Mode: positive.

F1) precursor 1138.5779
# TOP, over 70%
187.112 [C13H15O+], 436.212
# HIGH, 30 to 70%
159.117 [C12H15+], 360.144 [C19H22NO6+], 418.201
# MID, 10 to 30%
172.088 [C12H12O+•], 342.133 [C19H20NO5+], 352.155, 376.190 [C24H26NO3+], 386.176, 390.206 [C25H28NO3+], 404.186, 408.216 [C25H30NO4+], 450.227 [C27H32NO5+], 468.238
# LOW, up to 10%
107.085 [C8H11+], 192.102 [C11H14NO2+], 219.138 [C14H19O2+], 302.138 [C17H20NO4+], 330.133 [C18H20NO5+], 358.180 [C24H24NO2+], 437.214
Interpretation: Likely formula C29H40N2O9 ([2M+NH4]+, ion C58H84N5O18+). Another ion of the same compound would help confirm this. Retention time: 6.6 min.

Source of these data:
Species: Streptomyces sp.
Mass spectrometer: Q Exactive
Run details: time: 14 days; method: C18 reversed phase, positive mode DDA, Q Exactive; extract: methanol; medium: ISP-2 agar; material: culture extract
Dataset: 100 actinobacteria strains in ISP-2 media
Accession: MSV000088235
